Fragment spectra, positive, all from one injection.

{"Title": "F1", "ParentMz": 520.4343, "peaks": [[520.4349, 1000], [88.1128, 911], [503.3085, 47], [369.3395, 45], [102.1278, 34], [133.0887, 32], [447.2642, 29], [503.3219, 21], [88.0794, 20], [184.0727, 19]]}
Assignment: Small ions: 88.1128 C5H14N+. Formula candidates: C32H58NO4+ (score 0.63, explains 62%). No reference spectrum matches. RT 5.0 min.

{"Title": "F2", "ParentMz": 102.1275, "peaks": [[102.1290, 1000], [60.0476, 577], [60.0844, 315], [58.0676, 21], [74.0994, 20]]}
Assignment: Tentative composition C6H16N+. RT 5.0 min.

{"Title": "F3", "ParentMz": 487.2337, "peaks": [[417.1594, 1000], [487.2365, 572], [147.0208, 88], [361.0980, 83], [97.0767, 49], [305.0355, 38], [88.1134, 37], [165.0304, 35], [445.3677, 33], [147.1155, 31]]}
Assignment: Likely formula C24H40O6P2 ([M+H]+, ion C24H41O6P2+). RT 5.2 min.
Possible structures for C24H40O6P2 [M+H]+ (probability): CC(C)(C)COP1OCC2(CO1)COP(Oc1ccc(C(C)(C)C)cc1C(C)(C)C)OC2 (in silico), p=0.20 | not listed, p=0.80
Peaks: 487.2365 C24H41O6P2+ precursor | 417.1594 C19H31O6P2+ | 361.0980 C15H23O6P2+ | 147.0208 C5H8O3P+

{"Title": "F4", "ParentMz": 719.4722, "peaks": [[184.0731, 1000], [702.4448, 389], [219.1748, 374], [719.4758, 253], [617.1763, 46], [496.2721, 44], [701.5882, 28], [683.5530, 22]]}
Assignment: Formula candidates: C42H63N4O6+ (score 0.28, explains 79%). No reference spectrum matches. RT 5.2 min.

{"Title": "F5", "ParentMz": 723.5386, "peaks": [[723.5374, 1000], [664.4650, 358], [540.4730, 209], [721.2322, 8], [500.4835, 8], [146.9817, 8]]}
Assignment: Tentatively the lipid SM 34:2;O2 (C39H77N2O6P, [M+Na]+). RT 5.2 min.
Peaks: 723.5374 C39H77N2NaO6P+ precursor | 664.4650 C36H68NNaO6P+

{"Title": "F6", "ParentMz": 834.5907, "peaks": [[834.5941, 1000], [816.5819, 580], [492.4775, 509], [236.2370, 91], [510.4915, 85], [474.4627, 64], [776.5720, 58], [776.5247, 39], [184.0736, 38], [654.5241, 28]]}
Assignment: Tentatively the lipid Hex2Cer 32:1;O2 (C44H83NO13, [M+H]+). RT 5.2 min.
Peaks: 834.5941 C44H84NO13+ precursor | 816.5819 C44H82NO12+ | 510.4915 C32H64NO3+ | 492.4775 C32H62NO2+ | 236.2370 C16H30N+

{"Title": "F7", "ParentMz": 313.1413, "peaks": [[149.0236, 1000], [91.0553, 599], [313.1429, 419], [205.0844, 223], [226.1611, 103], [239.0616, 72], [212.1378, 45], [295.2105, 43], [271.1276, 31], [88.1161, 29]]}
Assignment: [M+H]+ of C19H20O4; a weak lead is Benzyl butyl phthalate, CCCCOC(=O)c1ccccc1C(=O)OCc1ccccc1 or something close to it. This scan alone may not settle the call. RT 5.2 min.
Possible structures for C19H20O4 [M+H]+ (probability): Benzyl butyl phthalate, CCCCOC(=O)c1ccccc1C(=O)OCc1ccccc1, p=0.56 | not listed, p=0.44
Peaks: 313.1429 C19H21O4+ precursor | 149.0236 C8H5O3+ | 91.0553 C7H7+

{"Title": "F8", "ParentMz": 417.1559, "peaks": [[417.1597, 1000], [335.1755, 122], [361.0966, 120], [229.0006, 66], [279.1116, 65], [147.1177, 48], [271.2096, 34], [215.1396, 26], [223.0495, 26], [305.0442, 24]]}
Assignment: Small ions: 147.1177 C11H15+. Formula candidates: C21H26N2O5P+ (score 0.16, explains 73%). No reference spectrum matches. RT 5.3 min.

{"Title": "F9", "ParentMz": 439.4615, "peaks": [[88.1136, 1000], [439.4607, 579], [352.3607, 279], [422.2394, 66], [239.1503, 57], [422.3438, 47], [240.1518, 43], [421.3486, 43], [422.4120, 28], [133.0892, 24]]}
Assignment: The ion is C28H59N2O+. This scan alone may not settle the call. RT 5.3 min.

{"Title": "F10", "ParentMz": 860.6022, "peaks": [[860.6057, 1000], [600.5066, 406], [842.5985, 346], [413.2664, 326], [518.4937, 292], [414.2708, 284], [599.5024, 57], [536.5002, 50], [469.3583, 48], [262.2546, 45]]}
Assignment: The ion is C46H86NO13+. Class: Sphingolipids. RT 5.4 min.
Peaks: 860.6057 C46H86NO13+ precursor | 842.5985 C46H84NO12+ | 518.4937 C34H64NO2+ | 469.3583 C30H47NO3+• | 414.2708 C18H40NO9+ | 262.2546 C18H32N+

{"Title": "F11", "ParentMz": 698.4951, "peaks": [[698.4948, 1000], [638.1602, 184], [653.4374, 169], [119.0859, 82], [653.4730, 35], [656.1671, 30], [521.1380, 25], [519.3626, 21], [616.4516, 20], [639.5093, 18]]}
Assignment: Mass differences fit C2H7N to 653.4374. Small ions: 119.0859 C9H11+. No confident formula. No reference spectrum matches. RT 5.4 min.

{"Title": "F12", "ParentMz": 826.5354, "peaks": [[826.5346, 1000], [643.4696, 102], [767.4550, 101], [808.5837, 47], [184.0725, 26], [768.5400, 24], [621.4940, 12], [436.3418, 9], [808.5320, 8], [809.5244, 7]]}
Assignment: Likely formula C46H78NO8P ([M+Na]+, ion C46H78NNaO8P+). RT 5.4 min.

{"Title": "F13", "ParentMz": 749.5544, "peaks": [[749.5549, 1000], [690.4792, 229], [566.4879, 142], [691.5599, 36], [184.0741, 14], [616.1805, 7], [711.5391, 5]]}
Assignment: The ion is C41H79N2NaO6P+. RT 5.4 min.

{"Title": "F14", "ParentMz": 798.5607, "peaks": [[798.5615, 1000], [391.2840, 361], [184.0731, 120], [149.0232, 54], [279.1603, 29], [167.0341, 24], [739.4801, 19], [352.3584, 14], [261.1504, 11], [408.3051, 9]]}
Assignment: Tentatively the lipid PC 36:4;O (C44H80NO9P, [M+H]+). This scan alone may not settle the call. RT 5.5 min.
Peaks: 798.5615 C44H81NO9P+ precursor | 391.2840 C24H39O4+ | 279.1603 C16H23O4+ | 184.0731 C5H15NO4P+ | 167.0341 C8H7O4+ | 149.0232 C8H5O3+

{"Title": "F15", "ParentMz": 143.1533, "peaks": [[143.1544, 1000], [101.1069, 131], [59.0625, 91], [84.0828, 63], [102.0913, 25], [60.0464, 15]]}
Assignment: Likely formula C8H18N2 ([M+H]+, ion C8H19N2+). RT 5.5 min.

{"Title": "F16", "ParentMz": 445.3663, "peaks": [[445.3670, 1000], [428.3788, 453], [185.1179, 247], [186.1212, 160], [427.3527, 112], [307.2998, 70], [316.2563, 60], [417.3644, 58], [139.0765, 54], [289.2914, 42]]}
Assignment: Tentative composition C29H49O3+. This scan alone may not settle the call. RT 5.5 min.

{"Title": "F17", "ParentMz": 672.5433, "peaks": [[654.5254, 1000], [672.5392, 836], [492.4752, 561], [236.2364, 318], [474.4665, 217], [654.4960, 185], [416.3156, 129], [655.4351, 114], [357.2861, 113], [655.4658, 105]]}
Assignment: The ion is C38H74NO8+. RT 5.5 min.

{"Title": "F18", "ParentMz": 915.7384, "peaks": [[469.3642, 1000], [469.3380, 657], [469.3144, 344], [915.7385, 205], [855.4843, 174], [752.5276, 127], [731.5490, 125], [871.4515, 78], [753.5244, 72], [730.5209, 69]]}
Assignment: Tentative composition C58H100NaO6+. This scan alone may not settle the call. RT 5.5 min.

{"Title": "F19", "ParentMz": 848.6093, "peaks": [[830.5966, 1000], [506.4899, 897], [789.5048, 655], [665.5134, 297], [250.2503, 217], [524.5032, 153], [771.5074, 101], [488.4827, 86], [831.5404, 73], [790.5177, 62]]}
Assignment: The ion is C45H86NO13+. This scan alone may not settle the call. RT 5.5 min.

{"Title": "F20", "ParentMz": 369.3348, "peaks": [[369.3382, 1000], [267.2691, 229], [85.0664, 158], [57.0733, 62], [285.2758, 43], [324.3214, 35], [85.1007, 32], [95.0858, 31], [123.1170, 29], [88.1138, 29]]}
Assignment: Tentative composition C23H45O3+. This scan alone may not settle the call. RT 5.5 min.

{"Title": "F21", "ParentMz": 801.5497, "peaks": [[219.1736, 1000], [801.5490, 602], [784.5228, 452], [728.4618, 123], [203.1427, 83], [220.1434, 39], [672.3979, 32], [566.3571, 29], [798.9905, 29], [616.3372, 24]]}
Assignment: Tentatively Irganox 3114, CC(C)(C)c1cc(Cn2c(=O)n(Cc3cc(C(C)(C)C)c(O)c(C(C)(C)C)c3)c(=O)n(Cc3cc(C(C)(C)C)c(O)c(C(C)(C)C)c3)c2=O)cc(C(C)(C)C)c1O (C48H69N3O6, [M+NH4]+). RT 5.6 min.
Possible structures for C48H69N3O6 [M+NH4]+ (probability): Irganox 3114, CC(C)(C)c1cc(Cn2c(=O)n(Cc3cc(C(C)(C)C)c(O)c(C(C)(C)C)c3)c(=O)n(Cc3cc(C(C)(C)C)c(O)c(C(C)(C)C)c3)c2=O)cc(C(C)(C)C)c1O, p=0.66 | not listed, p=0.34
Peaks: 801.5490 C48H73N4O6+ precursor | 784.5228 C48H70N3O6+ | 728.4618 C44H62N3O6+ | 203.1427 C14H19O+

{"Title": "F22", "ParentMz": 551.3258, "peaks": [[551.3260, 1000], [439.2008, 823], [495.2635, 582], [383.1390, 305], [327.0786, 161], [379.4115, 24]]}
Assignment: Tentative composition C34H48O4P+. This ion alone may not settle the call. RT 5.6 min.

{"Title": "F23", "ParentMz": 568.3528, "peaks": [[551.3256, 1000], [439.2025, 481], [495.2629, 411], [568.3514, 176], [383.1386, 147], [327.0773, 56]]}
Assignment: Tentative composition C34H51NO4P+. This ion alone may not settle the call. RT 5.6 min.

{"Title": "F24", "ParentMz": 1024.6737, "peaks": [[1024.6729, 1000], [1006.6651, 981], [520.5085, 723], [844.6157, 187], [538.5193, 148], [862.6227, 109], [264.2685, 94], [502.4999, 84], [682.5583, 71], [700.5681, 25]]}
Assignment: [M+H]+ of C52H97NO18; a weak lead is iGb3Cer d18:1/16:0, CCCCCCCCCCCCCC=CC(O)C(COC1OC(CO)C(OC2OC(CO)C(O)C(OC3OC(CO)C(O)C(O)C3O)C2O)C(O)C1O)NC(=O)CCCCCCCCCCCCCCC or something close to it. RT 5.7 min.
Possible structures for C52H97NO18 [M+H]+ (probability): CCCCCCCCCCCCCC=CC(O)C(COC1OC(CO)C(OC2OC(CO)C(OC3OC(CO)C(O)C(O)C3O)C(O)C2O)C(O)C1O)NC(=O)CCCCCCCCCCCCCCC, p=0.27 | iGb3Cer d18:1/16:0, CCCCCCCCCCCCCC=CC(O)C(COC1OC(CO)C(OC2OC(CO)C(O)C(OC3OC(CO)C(O)C(O)C3O)C2O)C(O)C1O)NC(=O)CCCCCCCCCCCCCCC, p=0.07 | CCCCCCCCCCCCCC=CC(O)C(COC1OC(COC2OC(COC3OC(CO)C(O)C(O)C3O)C(O)C(O)C2O)C(O)C(O)C1O)NC(=O)CCCCCCCCCCCCCCC, p=0.04 | not listed, p=0.62
Peaks: 1024.6729 C52H98NO18+ precursor | 1006.6651 C52H96NO17+ | 862.6227 C46H88NO13+ | 844.6157 C46H86NO12+ | 502.4999 C34H64NO+ | 264.2685 C18H34N+

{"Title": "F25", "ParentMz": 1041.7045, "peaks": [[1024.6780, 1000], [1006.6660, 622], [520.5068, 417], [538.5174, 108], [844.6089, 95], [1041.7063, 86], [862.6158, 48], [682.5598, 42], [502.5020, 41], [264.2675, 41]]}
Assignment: Likely formula C52H97NO18 ([M+NH4]+, ion C52H101N2O18+). Class: Sphingolipids. RT 5.7 min.
Possible structures for C52H97NO18 [M+NH4]+ (probability): CCCCCCCCCCCCCC=CC(O)C(COC1OC(CO)C(OC2OC(CO)C(OC3OC(CO)C(O)C(O)C3O)C(O)C2O)C(O)C1O)NC(=O)CCCCCCCCCCCCCCC, p=0.30 | iGb3Cer d18:0/16:1, CCCCCCCCCC=CCCCCC(=O)NC(COC1OC(CO)C(OC2OC(CO)C(O)C(OC3OC(CO)C(O)C(O)C3O)C2O)C(O)C1O)C(O)CCCCCCCCCCCCCCC, p=0.09 | CCCCCCCCCCCCCC=CC(O)C(COC1OC(COC2OC(COC3OC(CO)C(O)C(O)C3O)C(O)C(O)C2O)C(O)C(O)C1O)NC(=O)CCCCCCCCCCCCCCC, p=0.06 | CCCCCCCCCCC=CCCCCCCCCCCCC(=O)NC(COC1OC(CO)C(OC2OC(CO)C(OC3OC(CO)C(O)C(O)C3O)C(O)C2O)C(O)C1O)C(O)CCCCCCC, p=0.03 | not listed, p=0.52
Peaks: 1041.7063 C52H101N2O18+ precursor | 1024.6780 C52H98NO18+ | 1006.6660 C52H96NO17+ | 682.5598 C40H76NO7+ | 502.5020 C34H64NO+ | 264.2675 C18H34N+

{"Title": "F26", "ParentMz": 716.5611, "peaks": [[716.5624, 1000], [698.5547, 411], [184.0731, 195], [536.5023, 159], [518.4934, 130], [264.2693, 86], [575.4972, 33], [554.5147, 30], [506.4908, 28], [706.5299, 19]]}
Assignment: Mass differences fit H2O to 698.5547, C6H12O6 to 536.5023. No confident formula. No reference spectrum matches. RT 5.8 min.

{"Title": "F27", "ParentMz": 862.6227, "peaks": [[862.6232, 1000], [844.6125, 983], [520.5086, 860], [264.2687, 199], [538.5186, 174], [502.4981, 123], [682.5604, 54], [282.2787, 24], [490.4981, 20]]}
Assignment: Tentatively the lipid Hex2Cer 34:1;O2 (C46H87NO13, [M+H]+). RT 5.9 min.
Peaks: 862.6232 C46H88NO13+ precursor | 844.6125 C46H86NO12+ | 682.5604 C40H76NO7+ | 538.5186 C34H68NO3+ | 520.5086 C34H66NO2+ | 502.4981 C34H64NO+ | 264.2687 C18H34N+

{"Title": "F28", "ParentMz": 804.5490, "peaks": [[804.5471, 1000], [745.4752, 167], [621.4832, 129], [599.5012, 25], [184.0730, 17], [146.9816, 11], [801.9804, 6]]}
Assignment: Mass differences fit C3H9N to 745.4752. No confident formula. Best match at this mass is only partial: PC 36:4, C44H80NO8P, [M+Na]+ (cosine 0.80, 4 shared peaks). RT 5.9 min.

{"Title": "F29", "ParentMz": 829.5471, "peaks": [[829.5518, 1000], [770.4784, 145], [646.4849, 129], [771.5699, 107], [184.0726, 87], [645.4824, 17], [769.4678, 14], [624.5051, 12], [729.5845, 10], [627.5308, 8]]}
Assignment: Tentative composition C47H78N2O8P+. This ion alone may not settle the call. RT 6.0 min.
Peaks: 829.5518 C47H78N2O8P+ precursor | 770.4784 C44H69NO8P+ | 184.0726 C5H15NO4P+

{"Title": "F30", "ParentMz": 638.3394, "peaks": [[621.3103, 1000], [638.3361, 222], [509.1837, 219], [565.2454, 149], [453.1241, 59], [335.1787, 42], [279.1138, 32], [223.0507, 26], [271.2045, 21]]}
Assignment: Tentative composition C33H54NO7P2+. RT 6.0 min.
Possible structures for C33H50O7P2 [M+NH4]+ (probability): CC(C)(C)c1ccc(OP2OCC3(CO2)COP(=O)(Oc2ccc(C(C)(C)C)cc2C(C)(C)C)OC3)c(C(C)(C)C)c1, p=0.39 | not listed, p=0.61
Peaks: 638.3361 C33H54NO7P2+ precursor | 621.3103 C33H51O7P2+ | 509.1837 C25H35O7P2+ | 453.1241 C21H27O7P2+

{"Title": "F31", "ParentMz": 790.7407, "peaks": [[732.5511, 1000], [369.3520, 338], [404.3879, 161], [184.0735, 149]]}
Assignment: Tentative composition C54H96NO2+. Some main peaks are unassigned, so the spectrum may be mixed. RT 6.0 min.

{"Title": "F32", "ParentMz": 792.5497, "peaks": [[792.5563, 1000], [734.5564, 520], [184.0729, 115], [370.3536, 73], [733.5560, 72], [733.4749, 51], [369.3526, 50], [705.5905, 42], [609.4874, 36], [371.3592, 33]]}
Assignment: Tentative composition C43H80NNaO8P+. RT 6.0 min.

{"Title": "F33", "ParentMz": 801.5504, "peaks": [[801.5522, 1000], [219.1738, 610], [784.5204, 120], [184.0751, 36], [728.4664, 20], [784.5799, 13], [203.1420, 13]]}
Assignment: Tentatively Irganox 3114, CC(C)(C)c1cc(Cn2c(=O)n(Cc3cc(C(C)(C)C)c(O)c(C(C)(C)C)c3)c(=O)n(Cc3cc(C(C)(C)C)c(O)c(C(C)(C)C)c3)c2=O)cc(C(C)(C)C)c1O (C48H69N3O6, [M+NH4]+). Class: Benzene and substituted derivatives. RT 6.0 min.
Possible structures for C48H69N3O6 [M+NH4]+ (probability): Irganox 3114, CC(C)(C)c1cc(Cn2c(=O)n(Cc3cc(C(C)(C)C)c(O)c(C(C)(C)C)c3)c(=O)n(Cc3cc(C(C)(C)C)c(O)c(C(C)(C)C)c3)c2=O)cc(C(C)(C)C)c1O, p=0.65 | not listed, p=0.35
Peaks: 801.5522 C48H73N4O6+ precursor | 219.1738 C15H23O+ | 184.0751 C12H10NO+

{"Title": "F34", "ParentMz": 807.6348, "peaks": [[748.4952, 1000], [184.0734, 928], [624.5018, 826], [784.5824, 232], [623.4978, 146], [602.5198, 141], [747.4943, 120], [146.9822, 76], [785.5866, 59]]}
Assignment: The ion is C45H89N2NaO6P+. This ion alone may not settle the call. RT 6.4 min.
Peaks: 624.5018 C36H69N2O4P+• | 146.9822 C2H5NaO4P+

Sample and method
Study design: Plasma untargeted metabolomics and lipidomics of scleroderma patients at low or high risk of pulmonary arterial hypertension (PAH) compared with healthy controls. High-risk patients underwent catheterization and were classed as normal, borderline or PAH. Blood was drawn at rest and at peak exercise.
Run type: pooled QC
Method: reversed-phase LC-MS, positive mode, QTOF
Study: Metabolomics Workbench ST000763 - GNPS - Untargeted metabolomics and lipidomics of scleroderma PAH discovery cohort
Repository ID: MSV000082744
